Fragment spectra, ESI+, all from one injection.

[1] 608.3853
dominant, >50%: 591.364, 133.085 [C6H13O3+]
intermediate, 15-50%: 608.382 [precursor], 177.112 [C8H17O4+], 89.059 [C4H9O2+]
minor, <15%: 547.329 [C24H51O13+ (loss of C2H7NO)], 503.303, 441.274, 415.263, 397.246, 353.219, 309.190 [C14H29O7+], 265.164 [C12H25O6+], 221.138 [C10H21O5+], 219.123, 175.094, 131.069, 87.044
Interpretation: Ion formula C26H58NO14+; adduct and structure open. Observed at 2.1 min.

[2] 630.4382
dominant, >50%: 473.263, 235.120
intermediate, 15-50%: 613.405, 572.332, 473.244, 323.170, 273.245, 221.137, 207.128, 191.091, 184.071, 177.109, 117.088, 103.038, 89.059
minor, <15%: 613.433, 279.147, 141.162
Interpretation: Fragments with one fitting formula: 141.162 C10H21+, 103.038 C4H7O3+, 89.059 C4H9O2+. Commonly read as 89.059 (polyethylene glycol unit), though other structures fit. Observed at 2.3 min.

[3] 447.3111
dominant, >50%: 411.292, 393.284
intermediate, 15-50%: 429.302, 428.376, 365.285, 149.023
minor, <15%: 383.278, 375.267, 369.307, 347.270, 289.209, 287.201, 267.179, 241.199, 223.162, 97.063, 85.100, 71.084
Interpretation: Mass differences fit H2O to 429.302, 2 H2O to 411.292. Fragments with one fitting formula: 85.100 C6H13+, 71.084 C5H11+. Observed at 2.4 min.

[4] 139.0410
dominant, >50%: 62.990 [CH3OS+ (loss of C3H8O2)], 58.995 [C2H3S+ (loss of C2H8O3)], 57.034 [C3H5O+ (loss of CH6O2S)], 45.034 [C2H5O+ (loss of C2H6O2S)]
intermediate, 15-50%: 96.080, 77.006 [C2H5OS+ (loss of C2H6O2)], 74.991 [C2H3OS+ (loss of C2H8O2)], 65.004 [CH5OS+ (loss of C3H6O2)], 57.987, 46.994 [CH3S+ (loss of C3H8O3)]
minor, <15%: 110.097, 82.066, 82.051, 80.046, 70.064, 67.046, 42.034, 41.040 [C3H5+ (loss of CH6O3S)]
Interpretation: Ion formula probably C4H11O3S+. Observed at 2.3 min.

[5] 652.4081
dominant, >50%: 635.386 [C28H59O15+ (loss of NH3)]
intermediate, 15-50%: 177.111 [C8H17O4+], 133.086 [C6H13O3+], 89.058 [C4H9O2+]
minor, <15%: 591.351 [C26H55O14+ (loss of C2H7NO)], 415.265, 353.215 [C16H33O8+], 309.188 [C14H29O7+], 265.172, 265.160, 223.154, 221.140, 219.117 [C17H15+], 185.076, 184.074 [C12H10NO+], 175.098, 131.070 [C6H11O3+], 87.042
Interpretation: Likely HO-PEG14-OH, OCCOCCOCCOCCOCCOCCOCCOCCOCCOCCOCCOCCOCCOCCO (C28H58O15, [M+NH4]+). Observed at 2.2 min.
Structure candidates for C28H58O15 [M+NH4]+, most likely first: HO-PEG14-OH, OCCOCCOCCOCCOCCOCCOCCOCCOCCOCCOCCOCCOCCOCCO, p=0.83 | none of these, p=0.17

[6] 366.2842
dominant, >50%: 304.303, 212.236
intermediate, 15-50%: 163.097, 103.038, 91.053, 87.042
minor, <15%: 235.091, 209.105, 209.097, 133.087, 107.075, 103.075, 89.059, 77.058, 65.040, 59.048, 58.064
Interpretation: Fragments with one fitting formula: 103.038 C4H7O3+, 89.059 C4H9O2+, 87.042 C4H7O2+, 77.058 C3H9O2+, 65.040 C5H5+, 58.064 C3H8N+. Observed at 2.1 min.

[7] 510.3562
dominant, >50%: 341.308, 334.064, 72.080 [C4H10N+]
intermediate, 15-50%: 393.292
minor, <15%: 510.358 [precursor], 492.324, 439.312, 411.288, 375.255, 341.280, 338.280 [C17H41NO3P+ (loss of C8H12O4)], 335.063, 244.094, 230.247 [C14H32NO+], 170.058, 155.038, 90.089, 72.045
Interpretation: Ion C25H53NO7P+, likely [M+H]+ of C25H52NO7P; structure open. Observed at 2.4 min.
Structure candidates for C25H52NO7P [M+H]+, most likely first: CCCCCCCCCCCCCCCCCC(=O)OCC(O)COP(=O)(O)OCCN(C)C, p=0.43 | CCCCCCCCCCCCCCCCCC(=O)OC(CO)COP(=O)(O)OCCN(C)C, p=0.15 | CCCCCCCCCCCCCCCCOCC(COP(=O)(O)OCCN(C)C)OC(C)=O, p=0.04 | none of these, p=0.38

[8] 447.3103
dominant, >50%: 411.291 [C27H39O3+ (loss of 2 H2O)], 393.282
intermediate, 15-50%: 383.294 [C26H39O2+ (loss of CH2O2 + H2O)], 365.287, 353.247 [C24H33O2+ (loss of C3H10O3)], 273.219 [C19H29O+ (loss of C8H14O4)], 269.191 [C19H25O+ (loss of C8H18O4)], 267.177, 255.211 [C19H27+ (loss of C8H16O5)], 149.022 [C8H5O3+], 85.100 [C6H13+]
minor, <15%: 429.306, 411.321, 375.269 [C27H35O+ (loss of H8O4)], 251.184 [C12H27O5+ (loss of C15H16)], 209.140, 71.084 [C5H11+], 57.069 [C4H9+]
Interpretation: Ion formula probably C27H43O5+. Observed at 2.3 min.

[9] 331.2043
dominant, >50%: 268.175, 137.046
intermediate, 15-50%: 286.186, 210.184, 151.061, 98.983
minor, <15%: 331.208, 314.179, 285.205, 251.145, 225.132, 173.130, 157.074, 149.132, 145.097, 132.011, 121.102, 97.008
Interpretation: Tentative formulas, best first: C16H31N2O3S+ 0.19. Mass differences fit CH3NO to 286.186. Fragments with one fitting formula: 121.102 C9H13+. Observed at 2.4 min.

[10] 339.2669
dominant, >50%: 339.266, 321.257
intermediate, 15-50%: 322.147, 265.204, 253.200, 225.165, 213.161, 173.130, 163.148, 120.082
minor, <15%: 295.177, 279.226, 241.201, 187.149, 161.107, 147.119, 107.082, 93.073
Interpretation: Tentative formulas, best first: C24H35O+ 0.93. If C24H35O+: fragment formulas: 321.257 C24H33+, 225.165 C17H21+, 213.161 C16H21+, 187.149 C14H19+, 173.130 C13H17+, 163.148 C12H19+. Mass differences fit H2O to 321.257. Observed at 2.3 min.

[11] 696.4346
dominant, >50%: 679.413 [C30H63O16+ (loss of NH3)]
intermediate, 15-50%: 679.439, 637.349, 353.229, 265.162 [C12H25O6+], 221.140, 177.111 [C8H17O4+], 133.085 [C6H13O3+], 89.059 [C4H9O2+]
minor, <15%: 694.274, 635.380, 513.361 [C25H53O10+ (loss of C5H13NO6)], 397.238, 309.193, 219.122 [C10H19O5+], 184.074 [C12H10NO+], 131.066, 87.043
Interpretation: Ion formula probably C30H66NO16+. Observed at 2.1 min.

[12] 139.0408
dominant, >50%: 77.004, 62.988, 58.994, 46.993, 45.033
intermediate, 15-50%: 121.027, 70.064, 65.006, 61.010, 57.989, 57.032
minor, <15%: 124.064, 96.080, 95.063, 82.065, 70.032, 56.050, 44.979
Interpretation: Fragments with one fitting formula: 45.033 C2H5O+. Observed at 2.3 min.

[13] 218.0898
dominant, >50%: 145.076 [C9H9N2+ (loss of C2H3NO2)]
intermediate, 15-50%: 147.058
minor, <15%: 173.071, 157.082, 146.060 [C9H8NO+ (loss of C2H4N2O)], 130.062, 118.065 [C8H8N+ (loss of C3H4N2O2)], 99.052, 91.054
Interpretation: Ion C11H12N3O2+, likely [M+H]+ of C11H11N3O2; structure open. Observed at 2.3 min.

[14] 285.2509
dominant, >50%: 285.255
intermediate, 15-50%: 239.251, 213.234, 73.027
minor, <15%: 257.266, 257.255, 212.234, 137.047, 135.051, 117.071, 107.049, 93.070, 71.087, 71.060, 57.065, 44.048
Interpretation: Fragments with one fitting formula: 73.027 C3H5O2+, 71.087 C5H11+, 71.060 C3H7N2+. Observed at 2.3 min.

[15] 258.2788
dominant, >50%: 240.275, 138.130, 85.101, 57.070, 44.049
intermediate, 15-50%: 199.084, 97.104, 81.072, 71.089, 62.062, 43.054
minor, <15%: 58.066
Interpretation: Fragments with one fitting formula: 85.101 C6H13+, 62.062 C2H8NO+, 58.066 C3H8N+, 57.070 C4H9+, 44.049 C2H6N+, 43.054 C3H7+. Observed at 2.1 min.

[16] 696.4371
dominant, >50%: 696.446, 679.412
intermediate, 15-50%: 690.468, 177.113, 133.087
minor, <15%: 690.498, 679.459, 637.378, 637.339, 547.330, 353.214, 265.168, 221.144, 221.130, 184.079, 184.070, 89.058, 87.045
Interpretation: Mass differences fit NH3 to 679.412. Fragments with one fitting formula: 89.058 C4H9O2+. Observed at 2.1 min.

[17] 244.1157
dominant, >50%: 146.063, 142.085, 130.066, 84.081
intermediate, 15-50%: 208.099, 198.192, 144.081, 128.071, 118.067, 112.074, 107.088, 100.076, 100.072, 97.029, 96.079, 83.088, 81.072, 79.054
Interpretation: Mass differences fit C5H8O4 to 112.074. Fragments with one fitting formula: 84.081 C5H10N+, 79.054 C6H7+. Commonly read as 84.081 (lysine or pipecolate immonium), though other structures fit. Observed at 2.3 min.

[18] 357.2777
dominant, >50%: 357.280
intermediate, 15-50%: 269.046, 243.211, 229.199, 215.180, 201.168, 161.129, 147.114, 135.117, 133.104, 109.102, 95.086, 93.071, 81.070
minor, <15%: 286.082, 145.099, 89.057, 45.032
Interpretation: Ion formula probably C24H37O2+. Observed at 2.1 min.

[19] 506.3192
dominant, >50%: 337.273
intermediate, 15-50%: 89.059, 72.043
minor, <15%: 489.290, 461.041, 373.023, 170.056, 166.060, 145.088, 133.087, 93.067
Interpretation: Tentative formulas, best first: C27H44N3O6+ 0.54. If C27H44N3O6+: fragments: 489.290 C27H41N2O6+, 337.273 C21H37O3+, 170.056 C6H8N3O3+, 166.060 C7H8N3O2+, 72.043 C3H6NO+. Mass differences fit NH3 to 489.290. Observed at 2.3 min.

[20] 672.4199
dominant, >50%: 672.426
intermediate, 15-50%: 613.349 [C30H55NaO9P+ (loss of C3H9N)]
minor, <15%: 613.371, 613.314, 489.363, 489.341, 339.302, 337.277, 230.251, 184.070, 86.093
Interpretation: Likely the lipid PC 25:1;O (C33H64NO9P, [M+Na]+). Observed at 2.2 min.

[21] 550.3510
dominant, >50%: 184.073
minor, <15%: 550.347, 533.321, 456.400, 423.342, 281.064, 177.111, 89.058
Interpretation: Tentative formulas, best first: C27H52NO10+ 0.12. Mass differences fit NH3 to 533.321. Fragments with one fitting formula: 89.058 C4H9O2+. Observed at 2.3 min.

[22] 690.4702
dominant, >50%: 690.475 [precursor]
intermediate, 15-50%: 678.472, 184.071 [C5H15NO4P+]
minor, <15%: 496.337 [C24H51NO7P+ (loss of C12H18O2)], 185.075
Interpretation: Likely the lipid PS O-30:2 (C36H68NO9P, [M+H]+). Observed at 2.1 min.

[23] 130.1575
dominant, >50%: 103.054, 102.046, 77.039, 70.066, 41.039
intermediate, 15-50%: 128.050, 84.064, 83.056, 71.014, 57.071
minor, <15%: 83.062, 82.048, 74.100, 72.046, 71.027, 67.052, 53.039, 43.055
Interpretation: Ion formula probably C8H20N+. Observed at 2.3 min.

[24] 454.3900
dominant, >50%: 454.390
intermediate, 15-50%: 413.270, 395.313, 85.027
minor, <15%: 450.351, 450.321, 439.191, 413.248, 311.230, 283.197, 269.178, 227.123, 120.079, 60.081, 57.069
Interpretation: Fragments with one fitting formula: 60.081 C3H10N+, 57.069 C4H9+. Observed at 2.3 min.

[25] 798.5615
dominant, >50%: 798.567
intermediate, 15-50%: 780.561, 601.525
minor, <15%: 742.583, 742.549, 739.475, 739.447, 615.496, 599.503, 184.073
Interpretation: A weak lead: PC 36:4;O, C44H80NO9P, [M+H]+. Observed at 2.2 min.

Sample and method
Study design: Metabolites in vinegar were profiled by UPLC-QTOF-MS.
Preparation in this study: UPLC-QTOF-MS of vinegar, positive mode.
Method: positive mode UPLC-QTOF
Run type: pooled QC
Study: Analysis of metabolites in vinegar using UPLC-Qtof-MS
Tags: vinegar
